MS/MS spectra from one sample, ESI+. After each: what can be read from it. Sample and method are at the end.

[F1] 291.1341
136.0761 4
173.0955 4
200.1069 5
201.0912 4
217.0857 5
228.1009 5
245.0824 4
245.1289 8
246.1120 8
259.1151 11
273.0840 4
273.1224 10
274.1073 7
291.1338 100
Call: Main product ions: 274.1073 C15H16NO4+, 245.1289 C14H17N2O2+. Tentative composition C15H19N2O4+. Retention 120 s.

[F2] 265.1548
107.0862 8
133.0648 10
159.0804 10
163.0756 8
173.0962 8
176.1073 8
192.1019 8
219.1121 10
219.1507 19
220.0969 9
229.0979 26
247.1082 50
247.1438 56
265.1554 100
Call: Ion formula C14H21N2O3+; adduct and structure open. Retention 120 s.

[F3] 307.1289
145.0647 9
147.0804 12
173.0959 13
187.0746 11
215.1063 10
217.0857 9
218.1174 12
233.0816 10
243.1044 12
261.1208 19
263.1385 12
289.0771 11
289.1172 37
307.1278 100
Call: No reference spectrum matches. Formula: undetermined. Retention 120 s.

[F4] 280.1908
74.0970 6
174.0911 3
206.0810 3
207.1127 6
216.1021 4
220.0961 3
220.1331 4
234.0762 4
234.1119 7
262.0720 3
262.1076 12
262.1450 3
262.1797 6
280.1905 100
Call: Tentative composition C16H26NO3+. Another ion of the same compound would help confirm this. Retention 121 s.

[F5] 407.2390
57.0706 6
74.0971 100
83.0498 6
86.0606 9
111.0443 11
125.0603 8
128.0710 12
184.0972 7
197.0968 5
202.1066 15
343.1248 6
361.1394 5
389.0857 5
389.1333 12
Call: Likely formula C9H17NO4 ([2M+H]+, ion C18H35N2O8+). Another ion of the same compound would help confirm this. Retention 122 s.

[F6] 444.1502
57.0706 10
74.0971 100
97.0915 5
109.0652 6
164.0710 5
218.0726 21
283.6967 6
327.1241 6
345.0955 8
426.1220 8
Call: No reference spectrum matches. Formula: undetermined. By mass alone: 109.0652 C7H9O+, 74.0971 C4H12N+. Retention 122 s.

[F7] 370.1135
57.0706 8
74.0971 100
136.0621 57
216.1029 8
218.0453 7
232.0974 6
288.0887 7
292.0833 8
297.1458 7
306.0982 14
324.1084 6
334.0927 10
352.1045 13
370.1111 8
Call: Tentative composition C16H20NO9+. This scan alone may not settle the call. Retention 125 s.

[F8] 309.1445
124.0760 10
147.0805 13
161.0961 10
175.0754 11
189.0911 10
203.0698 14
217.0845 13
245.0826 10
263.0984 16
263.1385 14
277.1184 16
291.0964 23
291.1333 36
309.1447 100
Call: Likely formula C15H20N2O5 ([M+H]+, ion C15H21N2O5+). Retention 127 s.

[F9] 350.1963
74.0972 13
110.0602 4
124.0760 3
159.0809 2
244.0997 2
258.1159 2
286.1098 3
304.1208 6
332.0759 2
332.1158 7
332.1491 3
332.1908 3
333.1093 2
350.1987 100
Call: Tentative composition C19H28NO5+. Retention 128 s.

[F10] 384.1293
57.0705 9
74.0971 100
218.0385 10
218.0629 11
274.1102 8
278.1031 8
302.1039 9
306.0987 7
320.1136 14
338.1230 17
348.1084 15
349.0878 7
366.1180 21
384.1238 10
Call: Assigned ions: 348.1084 C17H18NO7+, 320.1136 C16H18NO6+, 74.0971 C4H12N+. Tentative composition C17H22NO9+. Retention 129 s.

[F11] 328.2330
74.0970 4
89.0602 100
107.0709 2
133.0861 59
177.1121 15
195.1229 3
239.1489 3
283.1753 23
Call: Tentatively CCOCCOCCOCCOCCOCCOCCO (C14H30O7, [M+NH4]+). Class: Organooxygen compounds. Retention 130 s.
Structure candidates for C14H30O7 [M+NH4]+, most likely first: CCOCCOCCOCCOCCOCCOCCO: 0.62 | none of these: 0.38

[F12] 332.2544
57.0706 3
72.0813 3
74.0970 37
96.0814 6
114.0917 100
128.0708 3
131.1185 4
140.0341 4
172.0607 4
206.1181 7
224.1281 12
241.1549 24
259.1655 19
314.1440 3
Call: Tentative composition C16H34N3O4+. Retention 132 s.

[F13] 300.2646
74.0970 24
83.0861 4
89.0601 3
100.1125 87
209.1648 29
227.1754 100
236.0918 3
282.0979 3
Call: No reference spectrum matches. Tentative formulas, best first: C16H34N3O2+ (66% of fragment height). The first would be C16H33N3O2 as [M+H]+. Assuming C16H34N3O2+: peaks explained: 227.1754 C12H23N2O2+, 100.1125 C6H14N+. Retention 134 s.

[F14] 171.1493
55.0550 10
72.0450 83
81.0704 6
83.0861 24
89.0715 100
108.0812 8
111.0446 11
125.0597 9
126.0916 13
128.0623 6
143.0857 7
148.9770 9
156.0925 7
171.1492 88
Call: Main product ions: 126.0916 C7H12NO+, 89.0715 C3H9N2O+, 83.0861 C6H11+, 72.0450 C3H6NO+. Tentatively 3-Cyclohexyl-1,1-dimethylurea, CN(C)C(=O)NC1CCCCC1 (C9H18N2O, [M+H]+). Retention 134 s.
Structure candidates for C9H18N2O [M+H]+, most likely first: 3-Cyclohexyl-1,1-dimethylurea, CN(C)C(=O)NC1CCCCC1: 0.63 | none of these: 0.37

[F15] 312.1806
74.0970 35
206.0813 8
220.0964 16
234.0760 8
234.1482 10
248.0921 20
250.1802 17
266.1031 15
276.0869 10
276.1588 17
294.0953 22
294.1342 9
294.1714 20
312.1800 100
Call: Ion formula C16H26NO5+; adduct and structure open. Retention 135 s.

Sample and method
Source given for the study: environmental samples
Mass spectrometer: Q Exactive HF
Study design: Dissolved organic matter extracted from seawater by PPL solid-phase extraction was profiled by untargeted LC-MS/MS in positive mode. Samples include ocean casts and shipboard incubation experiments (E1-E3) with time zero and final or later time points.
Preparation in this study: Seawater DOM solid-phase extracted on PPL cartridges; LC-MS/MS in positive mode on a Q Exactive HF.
Sample: method: LC-MS/MS positive mode, Q Exactive HF; material: seawater dissolved organic matter; extract: PPL solid-phase extraction; setting: incubation experiment E1
Dataset: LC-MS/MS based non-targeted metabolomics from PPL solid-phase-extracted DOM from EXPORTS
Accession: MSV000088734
